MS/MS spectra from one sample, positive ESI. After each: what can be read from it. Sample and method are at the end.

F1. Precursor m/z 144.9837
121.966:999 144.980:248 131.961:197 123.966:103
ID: Tentative composition C5H2N2NaS+. This scan alone may not settle the call. Much of the strong signal is not assigned to this ion. Retention 608 s.

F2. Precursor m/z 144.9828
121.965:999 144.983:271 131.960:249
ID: Likely inorganic or metal-containing ion. Retention 610 s.

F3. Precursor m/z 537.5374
282.279:999[C18H36NO+] 537.533:405[precursor] 281.300:189 299.301:176 283.282:114 300.307:72 381.804:60 534.578:46 101.073:43 282.332:40 284.291:40 311.080:40
ID: C34H69N2O2+; most likely C34H68N2O2 as [M+H]+. No structure assigned. This scan alone may not settle the call. Retention 629 s.
Candidates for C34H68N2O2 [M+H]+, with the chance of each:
- 45% N-[2-(hexadecanoylamino)ethyl]hexadecanamide, CCCCCCCCCCCCCCCC(=O)NCCNC(=O)CCCCCCCCCCCCCCC
- 55% not listed

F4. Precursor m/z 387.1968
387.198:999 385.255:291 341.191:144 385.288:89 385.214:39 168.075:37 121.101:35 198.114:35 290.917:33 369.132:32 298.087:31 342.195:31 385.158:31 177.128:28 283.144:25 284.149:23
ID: Neutral losses: CH2O2 to 341.191. Fragments with one fitting formula: 121.101 C9H13+. Retention 601 s.

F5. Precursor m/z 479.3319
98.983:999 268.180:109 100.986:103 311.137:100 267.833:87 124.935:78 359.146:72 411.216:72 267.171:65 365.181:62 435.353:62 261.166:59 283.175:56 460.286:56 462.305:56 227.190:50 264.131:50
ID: Tentative composition C26H48NaO6+. This scan alone may not settle the call. Retention 601 s.

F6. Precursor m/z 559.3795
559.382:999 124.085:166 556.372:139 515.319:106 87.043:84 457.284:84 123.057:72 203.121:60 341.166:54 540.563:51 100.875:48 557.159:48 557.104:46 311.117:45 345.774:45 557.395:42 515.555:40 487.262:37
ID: Fragments with one fitting formula: 87.043 C4H7O2+. Retention 603 s.

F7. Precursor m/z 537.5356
282.279:999[C18H36NO+] 537.535:479[precursor] 283.283:205 281.296:175[C18H37N2+] 299.306:173[C18H39N2O+] 300.307:54
ID: Tentatively N-[2-(hexadecanoylamino)ethyl]hexadecanamide, CCCCCCCCCCCCCCCC(=O)NCCNC(=O)CCCCCCCCCCCCCCC or a related isomer (C34H68N2O2, [M+H]+). Class: Fatty Acyls. Retention 631 s.
Candidates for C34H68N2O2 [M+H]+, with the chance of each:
- 68% N-[2-(hexadecanoylamino)ethyl]hexadecanamide, CCCCCCCCCCCCCCCC(=O)NCCNC(=O)CCCCCCCCCCCCCCC
- 32% not listed

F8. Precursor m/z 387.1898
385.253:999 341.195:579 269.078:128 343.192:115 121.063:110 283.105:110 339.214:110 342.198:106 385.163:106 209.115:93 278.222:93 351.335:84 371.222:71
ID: Tentative composition C21H27N2O5+. This scan alone may not settle the call. Retention 616 s.

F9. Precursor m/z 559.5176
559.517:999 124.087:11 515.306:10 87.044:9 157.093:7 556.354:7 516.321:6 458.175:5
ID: Tentative composition C34H68N2NaO2+. This ion alone may not settle the call. Retention 630 s.

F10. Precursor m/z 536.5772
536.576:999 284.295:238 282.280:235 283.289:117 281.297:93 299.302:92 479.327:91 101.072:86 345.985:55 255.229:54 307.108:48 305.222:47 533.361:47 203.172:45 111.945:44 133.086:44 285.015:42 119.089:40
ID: Tentative composition C36H74NO+. Retention 595 s.

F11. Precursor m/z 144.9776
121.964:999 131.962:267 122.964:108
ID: Likely inorganic or metal-containing ion. This scan alone may not settle the call. Retention 611 s.

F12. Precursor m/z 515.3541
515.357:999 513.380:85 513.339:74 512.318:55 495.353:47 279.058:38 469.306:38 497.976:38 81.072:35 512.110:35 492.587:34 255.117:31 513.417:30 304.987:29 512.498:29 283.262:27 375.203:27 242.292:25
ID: Tentative composition C28H51O8+. This scan alone may not settle the call. Retention 605 s.

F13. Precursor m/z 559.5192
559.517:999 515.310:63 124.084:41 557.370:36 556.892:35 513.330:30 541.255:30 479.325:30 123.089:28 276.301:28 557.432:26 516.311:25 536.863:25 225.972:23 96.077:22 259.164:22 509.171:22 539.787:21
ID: Tentative composition C34H68N2NaO2+. This ion alone may not settle the call. Retention 629 s.

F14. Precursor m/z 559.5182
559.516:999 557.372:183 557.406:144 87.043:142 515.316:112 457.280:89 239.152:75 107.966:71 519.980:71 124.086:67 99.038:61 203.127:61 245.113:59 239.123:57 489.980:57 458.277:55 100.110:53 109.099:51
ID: Tentative composition C34H68N2NaO2+. This ion alone may not settle the call. Retention 628 s.

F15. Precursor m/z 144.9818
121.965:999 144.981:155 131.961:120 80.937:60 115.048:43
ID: Tentative composition C2H7ClO3P+. Much of the strong signal is not assigned to this ion. Retention 624 s.

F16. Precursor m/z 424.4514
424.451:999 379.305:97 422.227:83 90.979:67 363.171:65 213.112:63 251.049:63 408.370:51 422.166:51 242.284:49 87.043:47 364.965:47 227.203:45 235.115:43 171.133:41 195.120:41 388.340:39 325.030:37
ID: Tentative composition C28H58NO+. This scan alone may not settle the call. Retention 600 s.

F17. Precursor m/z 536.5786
536.575:999[precursor] 282.278:421[C18H36NO+] 533.332:64 299.305:59 476.315:55 533.289:53 284.280:47 175.039:45 283.282:40 138.094:39 122.066:35 299.058:35 114.919:34 323.264:34 256.261:32[C16H34NO+] 355.071:32 472.095:32 534.606:30
ID: Tentative composition C36H74NO+. This scan alone may not settle the call. Retention 592 s.
Candidates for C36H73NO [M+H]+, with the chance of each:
- 9% N-octadecyloctadecan-1-imine oxide, CCCCCCCCCCCCCCCCCC=[N+]([O-])CCCCCCCCCCCCCCCCCC
- 5% N-octadecyloctadecanamide, CCCCCCCCCCCCCCCCCCNC(=O)CCCCCCCCCCCCCCCCC
- 3% 16-methyl-N-(16-methylheptadecyl)heptadecanamide, CC(C)CCCCCCCCCCCCCCCNC(=O)CCCCCCCCCCCCCCC(C)C
- 83% not listed

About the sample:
Organism or sample type: Homo sapiens
Instrument: maXis
Study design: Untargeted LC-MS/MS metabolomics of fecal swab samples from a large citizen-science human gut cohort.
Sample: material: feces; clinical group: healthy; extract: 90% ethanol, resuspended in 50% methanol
Title: AmericanGut3K dataset
MassIVE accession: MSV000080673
